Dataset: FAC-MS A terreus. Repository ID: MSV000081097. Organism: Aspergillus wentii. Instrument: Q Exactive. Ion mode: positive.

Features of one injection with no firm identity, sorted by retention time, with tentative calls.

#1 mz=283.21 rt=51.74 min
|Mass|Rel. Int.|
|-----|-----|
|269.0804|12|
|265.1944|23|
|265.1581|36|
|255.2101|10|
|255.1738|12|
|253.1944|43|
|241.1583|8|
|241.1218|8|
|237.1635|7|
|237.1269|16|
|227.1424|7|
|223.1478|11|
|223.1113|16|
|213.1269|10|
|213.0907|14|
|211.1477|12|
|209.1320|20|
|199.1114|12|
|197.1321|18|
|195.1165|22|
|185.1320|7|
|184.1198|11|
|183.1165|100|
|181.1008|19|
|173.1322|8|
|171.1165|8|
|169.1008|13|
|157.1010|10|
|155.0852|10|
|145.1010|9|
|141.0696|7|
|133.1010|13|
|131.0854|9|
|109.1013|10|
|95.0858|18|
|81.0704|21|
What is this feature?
Low-mass fragments fit 109.1013 C8H13+, 95.0858 C7H11+.

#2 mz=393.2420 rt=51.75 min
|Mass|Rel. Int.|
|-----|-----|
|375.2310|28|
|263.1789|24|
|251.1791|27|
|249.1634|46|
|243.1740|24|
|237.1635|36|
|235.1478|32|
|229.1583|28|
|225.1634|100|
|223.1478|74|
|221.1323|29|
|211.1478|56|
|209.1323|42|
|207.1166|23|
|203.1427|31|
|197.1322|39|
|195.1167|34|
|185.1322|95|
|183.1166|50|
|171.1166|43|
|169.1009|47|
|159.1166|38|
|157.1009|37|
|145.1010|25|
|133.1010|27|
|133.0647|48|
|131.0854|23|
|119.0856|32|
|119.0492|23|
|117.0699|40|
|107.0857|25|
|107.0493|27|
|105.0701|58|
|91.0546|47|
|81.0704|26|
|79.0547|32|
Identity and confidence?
Low-mass fragments fit 171.1166 C13H15+, 169.1009 C13H13+, 159.1166 C12H15+, 157.1009 C12H13+, 145.1010 C11H13+, 133.1010 C10H13+, 131.0854 C10H11+, 119.0856 C9H11+, 117.0699 C9H9+, 107.0857 C8H11+, 107.0493 C7H7O+, 105.0701 C8H9+.

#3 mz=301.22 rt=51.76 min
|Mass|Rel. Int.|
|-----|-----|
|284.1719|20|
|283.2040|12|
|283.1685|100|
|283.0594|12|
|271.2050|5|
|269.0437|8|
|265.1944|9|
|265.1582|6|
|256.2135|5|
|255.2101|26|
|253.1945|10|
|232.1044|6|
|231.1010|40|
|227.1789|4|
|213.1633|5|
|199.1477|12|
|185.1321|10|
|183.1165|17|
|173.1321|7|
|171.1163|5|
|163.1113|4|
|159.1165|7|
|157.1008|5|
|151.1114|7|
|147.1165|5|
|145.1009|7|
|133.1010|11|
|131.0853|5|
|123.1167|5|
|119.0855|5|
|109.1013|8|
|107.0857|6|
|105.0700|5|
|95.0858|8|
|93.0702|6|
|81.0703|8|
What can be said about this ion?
Low-mass fragments fit 109.1013 C8H13+, 95.0858 C7H11+, 93.0702 C7H9+.

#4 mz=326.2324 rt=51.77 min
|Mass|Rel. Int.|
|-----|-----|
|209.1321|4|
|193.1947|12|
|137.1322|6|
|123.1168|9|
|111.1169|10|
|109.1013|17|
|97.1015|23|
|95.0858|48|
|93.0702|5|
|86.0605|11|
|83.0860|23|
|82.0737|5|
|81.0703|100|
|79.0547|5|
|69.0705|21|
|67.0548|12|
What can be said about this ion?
Low-mass fragments fit 137.1322 C10H17+, 123.1168 C9H15+, 111.1169 C8H15+, 109.1013 C8H13+, 97.1015 C7H13+, 95.0858 C7H11+.

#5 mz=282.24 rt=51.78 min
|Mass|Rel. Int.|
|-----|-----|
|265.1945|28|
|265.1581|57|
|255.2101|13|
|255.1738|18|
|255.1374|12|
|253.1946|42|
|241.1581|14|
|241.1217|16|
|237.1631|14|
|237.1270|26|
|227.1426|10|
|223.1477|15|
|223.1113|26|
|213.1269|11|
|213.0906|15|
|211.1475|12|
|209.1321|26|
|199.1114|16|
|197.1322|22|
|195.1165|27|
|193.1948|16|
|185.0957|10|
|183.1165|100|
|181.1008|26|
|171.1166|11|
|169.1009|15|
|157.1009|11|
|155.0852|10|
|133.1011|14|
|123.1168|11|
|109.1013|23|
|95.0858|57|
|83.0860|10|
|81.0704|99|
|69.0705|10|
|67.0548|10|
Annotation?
Unknown.

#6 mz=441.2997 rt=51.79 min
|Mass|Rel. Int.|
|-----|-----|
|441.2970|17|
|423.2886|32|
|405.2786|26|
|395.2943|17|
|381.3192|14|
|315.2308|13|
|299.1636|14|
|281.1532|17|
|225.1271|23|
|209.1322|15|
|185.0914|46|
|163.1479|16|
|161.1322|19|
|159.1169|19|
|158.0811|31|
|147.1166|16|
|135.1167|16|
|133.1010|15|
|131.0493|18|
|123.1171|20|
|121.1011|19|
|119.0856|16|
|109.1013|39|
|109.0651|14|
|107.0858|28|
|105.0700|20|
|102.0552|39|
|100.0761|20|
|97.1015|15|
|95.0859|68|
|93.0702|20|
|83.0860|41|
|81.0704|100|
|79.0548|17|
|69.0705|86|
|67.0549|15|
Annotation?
Low-mass fragments fit 163.1479 C12H19+, 161.1322 C12H17+, 159.1169 C12H15+, 158.0811 C7H12NO3+, 147.1166 C11H15+, 135.1167 C10H15+, 133.1010 C10H13+, 123.1171 C9H15+, 121.1011 C9H13+, 119.0856 C9H11+, 109.1013 C8H13+, 109.0651 C7H9O+, 107.0858 C8H11+, 105.0700 C8H9+, 102.0552 C4H8NO2+, 97.1015 C7H13+, 95.0859 C7H11+, 93.0702 C7H9+.

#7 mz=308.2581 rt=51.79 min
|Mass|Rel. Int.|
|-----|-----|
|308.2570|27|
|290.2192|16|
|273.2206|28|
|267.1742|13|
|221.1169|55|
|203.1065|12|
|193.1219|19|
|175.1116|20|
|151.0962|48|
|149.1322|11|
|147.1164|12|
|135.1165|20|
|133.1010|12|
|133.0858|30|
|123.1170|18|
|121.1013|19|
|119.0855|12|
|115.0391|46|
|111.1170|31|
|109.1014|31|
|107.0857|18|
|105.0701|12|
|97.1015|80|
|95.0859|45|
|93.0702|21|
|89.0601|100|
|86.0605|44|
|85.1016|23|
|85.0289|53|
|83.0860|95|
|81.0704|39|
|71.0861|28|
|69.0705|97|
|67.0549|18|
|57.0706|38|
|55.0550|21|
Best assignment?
Low-mass fragments fit 149.1322 C11H17+, 147.1164 C11H15+, 135.1165 C10H15+, 133.1010 C10H13+, 123.1170 C9H15+, 121.1013 C9H13+, 119.0855 C9H11+, 111.1170 C8H15+, 109.1014 C8H13+, 107.0857 C8H11+, 105.0701 C8H9+, 97.1015 C7H13+, 95.0859 C7H11+, 93.0702 C7H9+.

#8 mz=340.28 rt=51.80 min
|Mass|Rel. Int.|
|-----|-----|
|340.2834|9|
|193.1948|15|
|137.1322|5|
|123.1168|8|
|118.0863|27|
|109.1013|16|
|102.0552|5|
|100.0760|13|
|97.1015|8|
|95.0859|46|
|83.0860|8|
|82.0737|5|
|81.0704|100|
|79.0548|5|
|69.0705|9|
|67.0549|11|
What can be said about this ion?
Low-mass fragments fit 137.1322 C10H17+, 123.1168 C9H15+, 118.0863 C5H12NO2+, 109.1013 C8H13+, 102.0552 C4H8NO2+, 100.0760 C5H10NO+, 97.1015 C7H13+, 95.0859 C7H11+.

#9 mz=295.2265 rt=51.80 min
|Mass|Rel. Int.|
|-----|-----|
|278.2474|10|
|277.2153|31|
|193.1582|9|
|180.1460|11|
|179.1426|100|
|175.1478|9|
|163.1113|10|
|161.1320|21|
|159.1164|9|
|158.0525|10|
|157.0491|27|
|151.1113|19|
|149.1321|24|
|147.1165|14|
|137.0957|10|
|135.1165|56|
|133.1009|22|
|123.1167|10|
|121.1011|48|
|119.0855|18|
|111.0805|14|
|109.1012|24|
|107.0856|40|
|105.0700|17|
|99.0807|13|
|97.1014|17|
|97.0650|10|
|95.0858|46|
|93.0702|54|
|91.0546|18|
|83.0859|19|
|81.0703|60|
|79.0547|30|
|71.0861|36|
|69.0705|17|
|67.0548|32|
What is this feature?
Low-mass fragments fit 163.1113 C11H15O+, 161.1320 C12H17+, 151.1113 C10H15O+, 149.1321 C11H17+, 147.1165 C11H15+, 137.0957 C9H13O+, 135.1165 C10H15+, 133.1009 C10H13+, 123.1167 C9H15+, 121.1011 C9H13+, 119.0855 C9H11+, 111.0805 C7H11O+, 109.1012 C8H13+, 107.0856 C8H11+, 105.0700 C8H9+, 99.0807 C6H11O+, 97.1014 C7H13+, 97.0650 C6H9O+, 95.0858 C7H11+, 93.0702 C7H9+, 91.0546 C7H7+.

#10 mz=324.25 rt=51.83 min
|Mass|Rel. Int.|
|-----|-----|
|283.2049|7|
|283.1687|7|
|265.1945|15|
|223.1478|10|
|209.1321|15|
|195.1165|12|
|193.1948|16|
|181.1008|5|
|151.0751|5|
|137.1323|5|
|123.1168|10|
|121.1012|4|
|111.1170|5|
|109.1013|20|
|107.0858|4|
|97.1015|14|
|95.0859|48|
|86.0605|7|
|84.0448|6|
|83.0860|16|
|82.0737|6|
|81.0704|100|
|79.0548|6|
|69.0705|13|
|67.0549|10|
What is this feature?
Low-mass fragments fit 123.1168 C9H15+, 111.1170 C8H15+, 109.1013 C8H13+, 97.1015 C7H13+, 95.0859 C7H11+.

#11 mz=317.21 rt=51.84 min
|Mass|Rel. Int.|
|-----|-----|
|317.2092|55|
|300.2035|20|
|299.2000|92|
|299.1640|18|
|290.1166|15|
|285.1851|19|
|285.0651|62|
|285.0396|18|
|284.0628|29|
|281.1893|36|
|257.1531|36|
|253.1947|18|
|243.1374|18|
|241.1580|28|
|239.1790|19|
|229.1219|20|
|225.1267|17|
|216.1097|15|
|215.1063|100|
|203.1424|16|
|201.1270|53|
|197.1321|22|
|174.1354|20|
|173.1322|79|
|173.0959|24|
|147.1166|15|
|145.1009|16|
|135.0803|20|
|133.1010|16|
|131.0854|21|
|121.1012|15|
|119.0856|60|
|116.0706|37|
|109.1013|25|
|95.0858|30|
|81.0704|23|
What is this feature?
Low-mass fragments fit 173.1322 C13H17+, 147.1166 C11H15+, 145.1009 C11H13+, 135.0803 C9H11O+, 133.1010 C10H13+, 131.0854 C10H11+, 121.1012 C9H13+, 119.0856 C9H11+, 116.0706 C5H10NO2+, 109.1013 C8H13+, 95.0858 C7H11+.

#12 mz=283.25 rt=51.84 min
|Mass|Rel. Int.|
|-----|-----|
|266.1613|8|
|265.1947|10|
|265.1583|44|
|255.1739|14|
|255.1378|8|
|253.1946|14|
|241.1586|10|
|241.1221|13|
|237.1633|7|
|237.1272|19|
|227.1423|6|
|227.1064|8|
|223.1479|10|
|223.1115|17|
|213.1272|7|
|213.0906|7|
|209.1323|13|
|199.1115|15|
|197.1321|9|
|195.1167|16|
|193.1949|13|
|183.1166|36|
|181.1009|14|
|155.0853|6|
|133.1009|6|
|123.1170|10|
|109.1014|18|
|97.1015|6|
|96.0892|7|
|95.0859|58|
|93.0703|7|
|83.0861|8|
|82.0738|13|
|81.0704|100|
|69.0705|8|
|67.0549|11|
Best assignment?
No annotation.

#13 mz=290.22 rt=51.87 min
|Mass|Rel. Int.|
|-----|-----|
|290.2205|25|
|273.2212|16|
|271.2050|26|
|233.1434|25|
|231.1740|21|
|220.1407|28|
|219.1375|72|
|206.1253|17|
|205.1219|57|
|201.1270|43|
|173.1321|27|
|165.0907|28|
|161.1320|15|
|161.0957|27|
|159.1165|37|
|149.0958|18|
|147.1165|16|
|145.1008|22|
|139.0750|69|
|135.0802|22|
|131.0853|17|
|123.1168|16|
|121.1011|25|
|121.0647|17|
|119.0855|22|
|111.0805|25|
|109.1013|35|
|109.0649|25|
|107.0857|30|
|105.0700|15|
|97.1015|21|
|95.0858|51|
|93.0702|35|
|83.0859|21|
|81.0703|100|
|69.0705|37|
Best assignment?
Low-mass fragments fit 123.1168 C9H15+, 121.1011 C9H13+, 111.0805 C7H11O+, 109.1013 C8H13+, 109.0649 C7H9O+, 107.0857 C8H11+, 97.1015 C7H13+, 95.0858 C7H11+, 93.0702 C7H9+.

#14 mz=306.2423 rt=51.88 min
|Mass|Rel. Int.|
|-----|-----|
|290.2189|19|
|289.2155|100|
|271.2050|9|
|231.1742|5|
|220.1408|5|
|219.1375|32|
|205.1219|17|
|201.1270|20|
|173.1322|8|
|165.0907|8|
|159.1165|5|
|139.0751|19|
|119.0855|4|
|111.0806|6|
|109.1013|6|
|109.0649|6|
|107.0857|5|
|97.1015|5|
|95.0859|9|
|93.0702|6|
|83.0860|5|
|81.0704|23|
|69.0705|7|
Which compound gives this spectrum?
Low-mass fragments fit 173.1322 C13H17+, 165.0907 C10H13O2+, 159.1165 C12H15+, 139.0751 C8H11O2+, 111.0806 C7H11O+, 109.1013 C8H13+, 109.0649 C7H9O+, 97.1015 C7H13+, 95.0859 C7H11+, 93.0702 C7H9+.

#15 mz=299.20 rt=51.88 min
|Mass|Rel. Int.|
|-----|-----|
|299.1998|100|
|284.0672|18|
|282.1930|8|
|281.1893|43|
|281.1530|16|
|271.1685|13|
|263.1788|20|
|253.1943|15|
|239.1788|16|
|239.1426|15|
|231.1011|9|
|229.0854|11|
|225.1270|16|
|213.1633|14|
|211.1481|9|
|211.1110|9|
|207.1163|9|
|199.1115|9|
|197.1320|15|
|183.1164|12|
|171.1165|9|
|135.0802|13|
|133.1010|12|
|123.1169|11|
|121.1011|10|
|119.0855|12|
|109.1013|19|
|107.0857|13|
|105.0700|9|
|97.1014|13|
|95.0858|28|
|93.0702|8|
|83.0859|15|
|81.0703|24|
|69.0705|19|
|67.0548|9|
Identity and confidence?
Low-mass fragments fit 171.1165 C13H15+, 135.0802 C9H11O+, 133.1010 C10H13+, 123.1169 C9H15+, 121.1011 C9H13+, 119.0855 C9H11+, 109.1013 C8H13+, 107.0857 C8H11+, 105.0700 C8H9+, 97.1014 C7H13+, 95.0858 C7H11+, 93.0702 C7H9+.

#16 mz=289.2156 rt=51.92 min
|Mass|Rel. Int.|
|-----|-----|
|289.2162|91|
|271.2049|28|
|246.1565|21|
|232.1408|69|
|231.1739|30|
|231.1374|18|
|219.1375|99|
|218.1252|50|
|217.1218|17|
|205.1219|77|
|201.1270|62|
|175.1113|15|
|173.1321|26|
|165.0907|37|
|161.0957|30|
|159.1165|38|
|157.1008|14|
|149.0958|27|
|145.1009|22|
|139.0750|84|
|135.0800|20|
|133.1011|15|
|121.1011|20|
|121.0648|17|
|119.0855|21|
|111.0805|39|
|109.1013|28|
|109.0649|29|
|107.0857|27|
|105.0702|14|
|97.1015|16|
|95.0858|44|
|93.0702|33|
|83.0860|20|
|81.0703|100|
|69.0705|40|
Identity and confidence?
Low-mass fragments fit 173.1321 C13H17+, 165.0907 C10H13O2+, 159.1165 C12H15+, 157.1008 C12H13+, 149.0958 C10H13O+, 145.1009 C11H13+, 135.0800 C9H11O+, 133.1011 C10H13+, 121.1011 C9H13+, 121.0648 C8H9O+, 119.0855 C9H11+, 111.0805 C7H11O+, 109.1013 C8H13+, 109.0649 C7H9O+, 107.0857 C8H11+, 105.0702 C8H9+, 97.1015 C7H13+, 95.0858 C7H11+, 93.0702 C7H9+.
